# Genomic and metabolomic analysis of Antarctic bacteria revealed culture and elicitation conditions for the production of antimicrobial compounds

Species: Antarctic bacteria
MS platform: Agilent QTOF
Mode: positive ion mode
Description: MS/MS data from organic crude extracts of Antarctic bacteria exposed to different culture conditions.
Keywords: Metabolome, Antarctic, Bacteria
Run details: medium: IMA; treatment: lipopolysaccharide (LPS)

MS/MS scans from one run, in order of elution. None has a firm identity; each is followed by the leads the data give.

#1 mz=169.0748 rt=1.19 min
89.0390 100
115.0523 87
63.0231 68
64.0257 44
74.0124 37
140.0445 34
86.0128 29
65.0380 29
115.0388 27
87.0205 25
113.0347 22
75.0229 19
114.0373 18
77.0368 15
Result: [M+H]+ of C11H8N2; a weak lead is Norharman, c1ccc2c(c1)[nH]c1cnccc12 or something close to it. This scan alone may not settle the call.
Peaks:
  63.0231: C5H3+
  65.0380: C5H5+
  77.0368: C6H5+ (loss of C5H4N2)
  89.0390: C7H5+ (loss of C4H4N2)
  115.0523: C9H7+ (loss of C2H2N2)

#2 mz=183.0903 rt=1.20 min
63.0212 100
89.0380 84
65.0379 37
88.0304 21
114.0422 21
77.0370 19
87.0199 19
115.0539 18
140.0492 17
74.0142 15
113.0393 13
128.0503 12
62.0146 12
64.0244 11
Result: Tentatively Harman, Cc1nccc2c1[nH]c1ccccc12 (C12H10N2, [M+H]+).
Peaks:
  63.0212: C5H3+
  65.0379: C5H5+
  77.0370: C6H5+
  89.0380: C7H5+ (loss of C5H6N2)
  113.0393: C9H5+ (loss of C3H6N2)
  115.0539: C9H7+ (loss of C3H4N2)
  128.0503: C9H6N+ (loss of C3H5N)
  140.0492: C10H6N+ (loss of C2H5N)
Possible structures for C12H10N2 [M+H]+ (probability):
  0.53 Harman, Cc1nccc2c1[nH]c1ccccc12
  0.03 Marinoquinoline A, Cc1nc2ccccc2c2cc[nH]c12
  0.44 something else

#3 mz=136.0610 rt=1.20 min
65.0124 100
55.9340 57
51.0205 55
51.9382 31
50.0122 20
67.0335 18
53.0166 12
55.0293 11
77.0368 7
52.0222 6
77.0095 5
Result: The ion is C5H6N5+. This scan alone may not settle the call. Some main peaks are unassigned, so the spectrum may be mixed.

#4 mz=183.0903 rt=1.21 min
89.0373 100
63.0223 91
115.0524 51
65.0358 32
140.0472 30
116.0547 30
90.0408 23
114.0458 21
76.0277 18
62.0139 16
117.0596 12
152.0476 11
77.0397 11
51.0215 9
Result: Tentatively Harman, Cc1nccc2c1[nH]c1ccccc12 (C12H10N2, [M+H]+).
Peaks:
  51.0215: C4H3+
  63.0223: C5H3+
  77.0397: C6H5+
  89.0373: C7H5+ (loss of C5H6N2)
  115.0524: C9H7+ (loss of C3H4N2)
  152.0476: C11H6N+ (loss of CH5N)
Possible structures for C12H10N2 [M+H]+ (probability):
  0.53 Harman, Cc1nccc2c1[nH]c1ccccc12
  0.03 Marinoquinoline A, Cc1nc2ccccc2c2cc[nH]c12
  0.44 something else

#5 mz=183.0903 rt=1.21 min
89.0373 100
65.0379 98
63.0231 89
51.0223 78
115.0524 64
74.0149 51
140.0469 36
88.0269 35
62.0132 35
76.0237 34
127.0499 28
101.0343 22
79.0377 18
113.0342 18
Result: Tentatively Harman, Cc1nccc2c1[nH]c1ccccc12 (C12H10N2, [M+H]+).
Peaks:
  51.0223: C4H3+
  63.0231: C5H3+
  65.0379: C5H5+
  89.0373: C7H5+ (loss of C5H6N2)
  115.0524: C9H7+ (loss of C3H4N2)
Possible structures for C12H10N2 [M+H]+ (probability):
  0.52 Harman, Cc1nccc2c1[nH]c1ccccc12
  0.03 Marinoquinoline A, Cc1nc2ccccc2c2cc[nH]c12
  0.45 something else

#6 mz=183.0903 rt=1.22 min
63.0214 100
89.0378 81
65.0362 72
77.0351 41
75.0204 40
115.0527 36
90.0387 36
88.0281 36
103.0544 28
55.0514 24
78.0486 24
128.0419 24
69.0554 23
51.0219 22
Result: The ion is C12H11N2+. This scan alone may not settle the call. Some main peaks are unassigned, so the spectrum may be mixed.

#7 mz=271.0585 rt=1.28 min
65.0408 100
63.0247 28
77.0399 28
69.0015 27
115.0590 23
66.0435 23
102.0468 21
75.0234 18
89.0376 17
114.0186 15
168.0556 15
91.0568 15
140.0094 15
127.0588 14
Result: Best ion formula, uncertain: C15H11O5+. Some main peaks are unassigned, so the spectrum may be mixed.

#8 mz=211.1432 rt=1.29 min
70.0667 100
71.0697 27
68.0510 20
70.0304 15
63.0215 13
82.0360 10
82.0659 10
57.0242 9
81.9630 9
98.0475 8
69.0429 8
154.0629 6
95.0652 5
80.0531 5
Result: Likely formula C11H18N2O2 ([M+H]+, ion C11H19N2O2+). Some main peaks are unassigned, so the spectrum may be mixed.

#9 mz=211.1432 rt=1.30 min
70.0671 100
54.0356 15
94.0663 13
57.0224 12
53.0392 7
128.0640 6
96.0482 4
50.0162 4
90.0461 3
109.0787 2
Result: The ion is C11H19N2O2+. This scan alone may not settle the call. Some main peaks are unassigned, so the spectrum may be mixed.

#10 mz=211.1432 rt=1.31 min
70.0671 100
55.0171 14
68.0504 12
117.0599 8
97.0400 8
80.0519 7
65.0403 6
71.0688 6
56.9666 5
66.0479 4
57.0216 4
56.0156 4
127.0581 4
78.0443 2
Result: The ion is C11H19N2O2+. This scan alone may not settle the call. Some main peaks are unassigned, so the spectrum may be mixed.

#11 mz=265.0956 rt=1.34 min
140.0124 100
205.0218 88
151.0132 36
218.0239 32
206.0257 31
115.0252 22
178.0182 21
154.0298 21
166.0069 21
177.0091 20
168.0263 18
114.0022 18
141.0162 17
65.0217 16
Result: Best ion formula, uncertain: C16H13N2O2+. This scan alone may not settle the call. Some main peaks are unassigned, so the spectrum may be mixed.

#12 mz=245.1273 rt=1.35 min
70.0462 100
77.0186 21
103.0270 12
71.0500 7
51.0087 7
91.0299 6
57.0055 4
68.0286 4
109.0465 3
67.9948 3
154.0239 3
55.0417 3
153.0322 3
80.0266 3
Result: Best ion formula, uncertain: C14H17N2O2+. This scan alone may not settle the call. Some main peaks are unassigned, so the spectrum may be mixed.

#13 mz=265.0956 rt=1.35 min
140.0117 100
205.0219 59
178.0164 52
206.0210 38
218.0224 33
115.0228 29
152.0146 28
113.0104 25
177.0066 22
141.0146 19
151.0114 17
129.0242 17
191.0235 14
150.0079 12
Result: Best ion formula, uncertain: C16H13N2O2+. This scan alone may not settle the call. Some main peaks are unassigned, so the spectrum may be mixed.

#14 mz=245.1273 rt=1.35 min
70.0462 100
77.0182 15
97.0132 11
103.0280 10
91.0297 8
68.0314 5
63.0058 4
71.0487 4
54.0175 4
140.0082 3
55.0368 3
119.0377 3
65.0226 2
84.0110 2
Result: Best ion formula, uncertain: C14H17N2O2+. This scan alone may not settle the call. Some main peaks are unassigned, so the spectrum may be mixed.

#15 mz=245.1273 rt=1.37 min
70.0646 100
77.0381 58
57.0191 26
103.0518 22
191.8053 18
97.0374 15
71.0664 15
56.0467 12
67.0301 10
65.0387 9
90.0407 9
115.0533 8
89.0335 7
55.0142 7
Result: [M+H]+ of C14H16N2O2; a weak lead is cyclo(L-Phe-D-Pro), O=C1NC(Cc2ccccc2)C(=O)N2CCCC12 or something close to it.
Peaks:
  65.0387: C5H5+
  67.0301: C3H3N2+
  70.0646: C4H8N+
  77.0381: C6H5+
  89.0335: C2H5N2O2+
  115.0533: C9H7+
Possible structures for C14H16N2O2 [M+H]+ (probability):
  0.67 cyclo(L-Phe-D-Pro), O=C1NC(Cc2ccccc2)C(=O)N2CCCC12
  0.33 something else

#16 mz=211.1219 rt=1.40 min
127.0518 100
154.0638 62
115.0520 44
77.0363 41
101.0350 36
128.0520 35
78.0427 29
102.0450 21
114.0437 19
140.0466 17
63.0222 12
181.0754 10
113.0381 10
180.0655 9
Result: Best ion formula, uncertain: C14H15N2+. This scan alone may not settle the call. Some main peaks are unassigned, so the spectrum may be mixed.

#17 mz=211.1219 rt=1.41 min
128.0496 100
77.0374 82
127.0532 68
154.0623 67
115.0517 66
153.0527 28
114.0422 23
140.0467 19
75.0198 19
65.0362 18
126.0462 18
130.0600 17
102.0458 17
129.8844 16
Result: The ion is C14H15N2+. This scan alone may not settle the call. Some main peaks are unassigned, so the spectrum may be mixed.

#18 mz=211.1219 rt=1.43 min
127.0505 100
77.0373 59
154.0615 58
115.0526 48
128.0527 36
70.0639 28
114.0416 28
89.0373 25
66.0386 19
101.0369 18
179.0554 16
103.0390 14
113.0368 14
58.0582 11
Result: The ion is C14H15N2+. This scan alone may not settle the call. Some main peaks are unassigned, so the spectrum may be mixed.

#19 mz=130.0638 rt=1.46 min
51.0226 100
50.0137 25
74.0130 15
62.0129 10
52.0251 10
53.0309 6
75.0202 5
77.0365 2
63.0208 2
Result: The ion is C9H8N+. This scan alone may not settle the call.
Peaks:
  51.0226: C4H3+ (loss of C5H5N)

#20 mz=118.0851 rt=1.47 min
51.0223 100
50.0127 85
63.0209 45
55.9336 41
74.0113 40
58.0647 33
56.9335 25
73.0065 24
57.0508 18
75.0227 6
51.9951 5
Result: The ion is C5H12NO2+. This scan alone may not settle the call. Some main peaks are unassigned, so the spectrum may be mixed.

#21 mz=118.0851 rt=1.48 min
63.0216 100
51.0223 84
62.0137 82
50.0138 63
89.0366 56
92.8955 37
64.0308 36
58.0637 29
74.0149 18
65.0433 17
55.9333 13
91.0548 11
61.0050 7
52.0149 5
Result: Best ion formula, uncertain: C5H12NO2+.

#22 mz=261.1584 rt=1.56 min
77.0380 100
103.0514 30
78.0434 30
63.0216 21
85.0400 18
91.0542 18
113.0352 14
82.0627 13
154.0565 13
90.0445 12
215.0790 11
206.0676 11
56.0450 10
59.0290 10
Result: Best ion formula, uncertain: C15H21N2O2+.
Peaks:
  63.0216: C5H3+
  77.0380: C6H5+
  85.0400: C3H5N2O+
  91.0542: C7H7+
  103.0514: C3H7N2O2+
  113.0352: C4H5N2O2+

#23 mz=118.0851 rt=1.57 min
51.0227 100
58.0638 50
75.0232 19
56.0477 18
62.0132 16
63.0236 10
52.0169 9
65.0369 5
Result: Best ion formula, uncertain: C5H12NO2+.
Peaks:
  51.0227: C4H3+ (loss of CH9NO2)
  52.0169: C3H2N+ (loss of C2H10O2)
  56.0477: C3H6N+ (loss of C2H6O2)
  58.0638: C3H8N+ (loss of C2H4O2)
  65.0369: C5H5+ (loss of 2 H2O + NH3)

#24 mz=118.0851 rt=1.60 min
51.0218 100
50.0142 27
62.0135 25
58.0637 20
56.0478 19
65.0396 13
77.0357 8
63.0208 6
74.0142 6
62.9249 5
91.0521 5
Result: Best ion formula, uncertain: C5H12NO2+. Class: Carboxylic acids and derivatives.
Peaks:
  51.0218: C4H3+ (loss of CH9NO2)
  56.0478: C3H6N+ (loss of C2H6O2)
  58.0637: C3H8N+ (loss of C2H4O2)
  65.0396: C5H5+ (loss of 2 H2O + NH3)

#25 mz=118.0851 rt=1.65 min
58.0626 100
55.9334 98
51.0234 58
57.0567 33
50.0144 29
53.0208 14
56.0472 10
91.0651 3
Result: The ion is C5H12NO2+. This scan alone may not settle the call. Some main peaks are unassigned, so the spectrum may be mixed.

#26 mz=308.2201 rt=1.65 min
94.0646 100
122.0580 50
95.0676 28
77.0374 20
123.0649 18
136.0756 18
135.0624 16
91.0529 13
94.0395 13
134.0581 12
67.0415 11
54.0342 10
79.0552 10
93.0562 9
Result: Likely formula C18H29NO3 ([M+H]+, ion C18H30NO3+).
Peaks:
  54.0342: C3H4N+
  77.0374: C6H5+
  79.0552: C6H7+
  91.0529: C7H7+
  94.0646: C6H8N+
  122.0580: C7H8NO+
  134.0581: C8H8NO+
  136.0756: C8H10NO+
Possible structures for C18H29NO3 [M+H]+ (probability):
  0.19 1-hydroxy-12-(5-hydroxy-6-methylpyridin-2-yl)dodecan-6-one, Cc1nc(CCCCCCC(=O)CCCCCO)ccc1O
  0.81 something else

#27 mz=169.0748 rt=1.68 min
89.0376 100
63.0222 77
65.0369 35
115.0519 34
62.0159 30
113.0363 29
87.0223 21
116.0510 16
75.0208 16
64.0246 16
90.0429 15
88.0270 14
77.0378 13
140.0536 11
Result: Likely formula C11H8N2 ([M+H]+, ion C11H9N2+). This scan alone may not settle the call.
Peaks:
  63.0222: C5H3+
  65.0369: C5H5+
  77.0378: C6H5+ (loss of C5H4N2)
  89.0376: C7H5+ (loss of C4H4N2)
Possible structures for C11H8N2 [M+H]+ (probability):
  0.18 Norharman, c1ccc2c(c1)[nH]c1cnccc12
  0.07 C1=Cc2c[nH]c3cccc(c23)C=N1
  0.75 something else

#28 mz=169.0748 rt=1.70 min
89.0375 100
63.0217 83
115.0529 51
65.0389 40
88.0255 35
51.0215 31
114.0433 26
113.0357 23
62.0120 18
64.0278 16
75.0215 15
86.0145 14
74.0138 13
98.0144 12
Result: Tentatively Norharman, c1ccc2c(c1)[nH]c1cnccc12 (C11H8N2, [M+H]+).
Peaks:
  51.0215: C4H3+
  63.0217: C5H3+
  65.0389: C5H5+
  89.0375: C7H5+ (loss of C4H4N2)
  115.0529: C9H7+ (loss of C2H2N2)
Possible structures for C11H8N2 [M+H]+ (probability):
  0.53 Norharman, c1ccc2c(c1)[nH]c1cnccc12
  0.04 C1=Cc2c[nH]c3cccc(c23)C=N1
  0.43 something else

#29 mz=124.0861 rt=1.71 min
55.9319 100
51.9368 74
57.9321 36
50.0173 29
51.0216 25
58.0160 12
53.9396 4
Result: Reads as inorganic or metal-containing ion.
